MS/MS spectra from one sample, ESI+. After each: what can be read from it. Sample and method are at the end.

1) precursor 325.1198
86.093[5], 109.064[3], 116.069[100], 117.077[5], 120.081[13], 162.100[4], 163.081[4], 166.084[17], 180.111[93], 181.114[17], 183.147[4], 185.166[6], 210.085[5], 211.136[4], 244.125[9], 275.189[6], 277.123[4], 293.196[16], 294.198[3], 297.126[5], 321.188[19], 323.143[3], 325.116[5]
C15H21N2O4S+; most likely C15H20N2O4S as [M+H]+. No structure assigned. Class: Carboxylic acids and derivatives. A better scan would help confirm this. Elutes at 3.2 min.
Possible structures for C15H20N2O4S [M+H]+ (probability): 42% N-formylmethionylphenylalanine, CSCCC(NC=O)C(=O)NC(Cc1ccccc1)C(=O)O | 58% other

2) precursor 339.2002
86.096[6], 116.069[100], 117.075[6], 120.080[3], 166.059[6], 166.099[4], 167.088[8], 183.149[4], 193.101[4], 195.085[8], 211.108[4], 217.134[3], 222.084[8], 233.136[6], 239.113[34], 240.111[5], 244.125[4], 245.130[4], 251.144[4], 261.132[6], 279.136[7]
Ion formula probably C16H27N4O4+. A better scan would help confirm this. Elutes at 2.8 min.

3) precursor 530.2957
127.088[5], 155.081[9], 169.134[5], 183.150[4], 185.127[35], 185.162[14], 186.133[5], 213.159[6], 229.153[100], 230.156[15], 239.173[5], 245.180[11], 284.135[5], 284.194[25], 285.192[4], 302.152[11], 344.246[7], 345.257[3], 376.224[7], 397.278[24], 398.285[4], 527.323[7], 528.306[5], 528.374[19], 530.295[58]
Main product ions: 302.152 C16H20N3O3+, 284.135 C11H18N5O4+, 229.153 C11H21N2O3+, 213.159 C11H21N2O2+, 185.127 C9H17N2O2+, 155.081 C7H11N2O2+. [M+H]+ of C27H39N5O6; a weak lead is CCC(C)C(NC(=O)C1CCCN1C(=O)C(Cc1ccccc1)NC(=O)C1CCCN1C(=O)CN)C(=O)O or something close to it. Class: Polypeptides. Elutes at 3.3 min.
Possible structures for C27H39N5O6 [M+H]+ (probability): 16% CC(C)CC(NC(=O)C1CCCN1C(=O)C(Cc1ccccc1)NC(=O)C1CCCN1C(=O)CN)C(=O)O | 13% CCC(C)C(NC(=O)C1CCCN1C(=O)C(Cc1ccccc1)NC(=O)C1CCCN1C(=O)CN)C(=O)O | 71% other

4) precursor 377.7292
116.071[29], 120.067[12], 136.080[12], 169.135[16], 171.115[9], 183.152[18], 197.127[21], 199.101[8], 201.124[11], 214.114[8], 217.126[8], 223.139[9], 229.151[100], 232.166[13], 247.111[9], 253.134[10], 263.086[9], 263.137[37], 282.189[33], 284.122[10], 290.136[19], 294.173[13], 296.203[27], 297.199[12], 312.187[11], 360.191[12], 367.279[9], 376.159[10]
Small ions: 116.071 C5H10NO2+. Formula: undetermined. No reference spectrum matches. Elutes at 3.5 min.

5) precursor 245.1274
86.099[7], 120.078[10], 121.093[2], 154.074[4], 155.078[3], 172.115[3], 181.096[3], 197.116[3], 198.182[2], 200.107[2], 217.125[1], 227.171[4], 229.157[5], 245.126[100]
Neutral losses: CH3NO to 200.107. Ion formula probably C14H17N2O2+. Elutes at 2.9 min.

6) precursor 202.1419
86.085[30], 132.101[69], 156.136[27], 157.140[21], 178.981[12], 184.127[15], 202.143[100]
Neutral losses: CH2O2 to 156.136. Ion formula C10H20NO3+; adduct and structure open. A better scan would help confirm this. Elutes at 3.3 min.

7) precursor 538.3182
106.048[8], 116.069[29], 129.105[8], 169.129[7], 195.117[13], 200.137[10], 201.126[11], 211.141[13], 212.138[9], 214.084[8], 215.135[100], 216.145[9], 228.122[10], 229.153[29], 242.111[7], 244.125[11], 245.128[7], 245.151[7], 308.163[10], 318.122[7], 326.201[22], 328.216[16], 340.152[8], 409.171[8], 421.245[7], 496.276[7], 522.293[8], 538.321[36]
Small ions: 116.069 C5H10NO2+, 106.048 C3H8NO3+. Formula: undetermined. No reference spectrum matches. Elutes at 3.4 min.

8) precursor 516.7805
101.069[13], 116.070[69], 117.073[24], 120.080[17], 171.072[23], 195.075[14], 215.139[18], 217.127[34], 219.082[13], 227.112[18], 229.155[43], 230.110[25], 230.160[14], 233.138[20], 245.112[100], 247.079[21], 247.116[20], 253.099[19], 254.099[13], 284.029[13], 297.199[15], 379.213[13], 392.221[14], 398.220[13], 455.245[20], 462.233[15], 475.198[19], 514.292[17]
Small ions: 116.070 C5H10NO2+, 101.069 C4H9N2O+. Formula: undetermined. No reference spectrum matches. Elutes at 3.6 min.

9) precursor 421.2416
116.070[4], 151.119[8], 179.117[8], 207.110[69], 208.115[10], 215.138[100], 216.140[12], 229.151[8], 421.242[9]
C21H33N4O5+; most likely C21H32N4O5 as [M+H]+. No structure assigned. Class: Carboxylic acids and derivatives. A better scan would help confirm this. Elutes at 3.7 min.

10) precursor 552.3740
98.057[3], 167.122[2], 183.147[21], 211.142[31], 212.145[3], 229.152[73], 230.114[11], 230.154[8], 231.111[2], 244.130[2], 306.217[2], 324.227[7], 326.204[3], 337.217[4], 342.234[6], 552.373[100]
C28H50N5O6+; most likely C28H49N5O6 as [M+H]+. No structure assigned. Elutes at 3.5 min.
Possible structures for C28H49N5O6 [M+H]+ (probability): 11% CC(C)CC(N)C(=O)N1CCCC1C(=O)NC(CC(C)C)C(=O)N1CCCC1C(=O)NC(CC(C)C)C(=O)O | 4% CCC(C)C(N)C(=O)N1CCCC1C(=O)NC(C(=O)N1CCCC1C(=O)NC(C(=O)O)C(C)CC)C(C)CC (in silico) | 85% other

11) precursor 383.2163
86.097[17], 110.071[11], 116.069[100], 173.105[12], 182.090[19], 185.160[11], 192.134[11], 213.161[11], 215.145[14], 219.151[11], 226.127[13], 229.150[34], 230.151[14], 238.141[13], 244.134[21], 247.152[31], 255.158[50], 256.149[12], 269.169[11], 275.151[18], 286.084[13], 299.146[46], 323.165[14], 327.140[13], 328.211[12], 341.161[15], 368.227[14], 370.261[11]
Small ions: 116.069 C5H10NO2+, 86.097 C5H12N+. Formula: undetermined. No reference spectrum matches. Elutes at 3.4 min.

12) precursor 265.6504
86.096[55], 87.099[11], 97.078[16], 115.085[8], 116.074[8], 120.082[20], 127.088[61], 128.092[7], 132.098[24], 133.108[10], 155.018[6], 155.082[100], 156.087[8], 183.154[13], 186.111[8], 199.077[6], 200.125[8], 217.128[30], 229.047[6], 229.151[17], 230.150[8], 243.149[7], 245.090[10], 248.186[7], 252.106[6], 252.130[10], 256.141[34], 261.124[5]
Formula: undetermined. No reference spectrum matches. Elutes at 3.1 min.

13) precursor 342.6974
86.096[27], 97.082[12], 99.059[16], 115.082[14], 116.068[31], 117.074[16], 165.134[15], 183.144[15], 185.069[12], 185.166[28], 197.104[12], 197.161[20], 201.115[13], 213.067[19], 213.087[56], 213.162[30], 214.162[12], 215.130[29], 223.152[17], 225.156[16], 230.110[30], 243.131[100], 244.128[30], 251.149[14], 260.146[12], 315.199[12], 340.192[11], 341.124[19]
Small ions: 86.096 C5H12N+. Formula: undetermined. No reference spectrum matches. Elutes at 2.8 min.

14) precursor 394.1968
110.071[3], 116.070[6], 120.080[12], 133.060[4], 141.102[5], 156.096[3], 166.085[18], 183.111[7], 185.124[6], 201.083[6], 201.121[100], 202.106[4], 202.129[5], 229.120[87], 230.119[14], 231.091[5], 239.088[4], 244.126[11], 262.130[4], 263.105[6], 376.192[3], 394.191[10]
Assigned ions: 230.119 C14H16NO2+, 201.121 C9H17N2O3+, 166.085 C9H12NO2+. [M+H]+ of C19H27N3O6; a weak lead is Asp-Ile-Phe, CCC(C)C(NC(=O)C(N)CC(=O)O)C(=O)NC(Cc1ccccc1)C(=O)O or something close to it. Elutes at 2.8 min.
Possible structures for C19H27N3O6 [M+H]+ (probability): 6% Asp-Ile-Phe, CCC(C)C(NC(=O)C(N)CC(=O)O)C(=O)NC(Cc1ccccc1)C(=O)O | 4% Asp-Leu-Phe, CC(C)CC(NC(=O)C(N)CC(=O)O)C(=O)NC(Cc1ccccc1)C(=O)O | 90% other

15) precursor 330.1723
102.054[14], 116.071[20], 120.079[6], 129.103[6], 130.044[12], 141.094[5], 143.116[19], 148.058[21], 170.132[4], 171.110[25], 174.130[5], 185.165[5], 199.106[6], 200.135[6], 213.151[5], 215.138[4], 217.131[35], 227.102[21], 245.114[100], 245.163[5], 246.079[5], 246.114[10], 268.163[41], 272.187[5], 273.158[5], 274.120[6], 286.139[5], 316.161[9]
Small ions: 116.071 C5H10NO2+, 102.054 C4H8NO2+. Formula: undetermined. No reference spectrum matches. Elutes at 2.8 min.

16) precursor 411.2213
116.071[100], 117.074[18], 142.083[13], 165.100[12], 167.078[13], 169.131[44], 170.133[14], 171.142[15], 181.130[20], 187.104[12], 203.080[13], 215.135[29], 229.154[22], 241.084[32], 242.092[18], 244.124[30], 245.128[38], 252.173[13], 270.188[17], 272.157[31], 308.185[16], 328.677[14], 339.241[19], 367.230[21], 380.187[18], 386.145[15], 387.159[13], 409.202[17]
Neutral losses: CO2 to 367.230. Small ions: 116.071 C5H10NO2+. Formula: undetermined. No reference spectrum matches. Elutes at 3.3 min.

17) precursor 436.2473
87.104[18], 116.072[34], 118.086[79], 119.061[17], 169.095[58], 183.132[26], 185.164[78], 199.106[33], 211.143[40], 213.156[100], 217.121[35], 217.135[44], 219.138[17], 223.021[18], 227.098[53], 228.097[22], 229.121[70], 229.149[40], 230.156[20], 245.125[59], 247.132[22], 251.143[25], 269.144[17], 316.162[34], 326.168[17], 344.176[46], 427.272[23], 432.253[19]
Small ions: 118.086 C5H12NO2+, 116.072 C5H10NO2+. Formula: undetermined. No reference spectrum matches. Elutes at 3.5 min.

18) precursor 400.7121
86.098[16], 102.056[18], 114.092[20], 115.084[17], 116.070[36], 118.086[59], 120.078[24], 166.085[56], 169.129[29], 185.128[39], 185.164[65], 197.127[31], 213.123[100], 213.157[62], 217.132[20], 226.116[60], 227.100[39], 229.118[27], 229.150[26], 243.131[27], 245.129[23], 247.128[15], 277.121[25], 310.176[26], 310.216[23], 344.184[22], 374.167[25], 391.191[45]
Small ions: 118.086 C5H12NO2+, 116.070 C5H10NO2+, 102.056 C4H8NO2+, 86.098 C5H12N+. Formula: undetermined. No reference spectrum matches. Elutes at 3.4 min.

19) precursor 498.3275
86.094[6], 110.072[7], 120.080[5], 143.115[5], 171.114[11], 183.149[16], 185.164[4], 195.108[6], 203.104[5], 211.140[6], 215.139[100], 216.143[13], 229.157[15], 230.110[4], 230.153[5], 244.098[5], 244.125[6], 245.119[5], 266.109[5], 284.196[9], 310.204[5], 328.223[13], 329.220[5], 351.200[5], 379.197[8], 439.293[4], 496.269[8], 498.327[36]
Fragment formulas: 215.139 C10H19N2O3+, 183.149 C10H19N2O+, 171.114 C8H15N2O2+. C24H44N5O6+; most likely C24H43N5O6 as [M+H]+. No structure assigned. Elutes at 2.9 min.

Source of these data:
Organism or sample type: Staphylococcus haemolyticus
Mass spectrometer: maXis
Setting: healthy human skin isolate
Extract: methanol
Material: bacterial culture supernatant extract
Medium: Tryptic Soy Broth
Study: Staphylococcus healthy skin isolates
